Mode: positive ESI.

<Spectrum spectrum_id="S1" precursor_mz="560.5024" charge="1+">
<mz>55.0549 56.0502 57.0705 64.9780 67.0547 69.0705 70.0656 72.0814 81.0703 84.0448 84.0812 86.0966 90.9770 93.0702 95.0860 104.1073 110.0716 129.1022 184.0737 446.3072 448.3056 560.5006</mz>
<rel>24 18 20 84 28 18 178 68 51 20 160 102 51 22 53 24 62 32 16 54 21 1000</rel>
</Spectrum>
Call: Likely the lipid Cer 34:1;O2 (C34H67NO3, [M+Na]+). This ion alone may not settle the call. Estimated probability 0.82. Elutes at 5.8 min.
Peak assignments: 560.5006: C34H67NNaO3+ (precursor) | 104.1073: C5H14NO+ | 95.0860: C7H11+ | 93.0702: C7H9+ | 86.0966: C5H12N+ | 84.0812: C5H10N+ | 84.0448: C4H6NO+ | 81.0703: C6H9+ | 72.0814: C4H10N+ | 70.0656: C4H8N+ | 69.0705: C5H9+ | 67.0547: C5H7+ | 57.0705: C4H9+ | 56.0502: C3H6N+ | 55.0549: C4H7+

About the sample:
Organism or sample type: Mus musculus
Instrument: Q Exactive Plus
Preparation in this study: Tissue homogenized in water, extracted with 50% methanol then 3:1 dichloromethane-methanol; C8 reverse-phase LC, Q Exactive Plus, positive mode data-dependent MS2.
This injection: material: large intestine tissue; treatment: carnitine; intestine segment position: C; time: 10 days of treatment; health: acute Chagas disease (T. cruzi infected)
Data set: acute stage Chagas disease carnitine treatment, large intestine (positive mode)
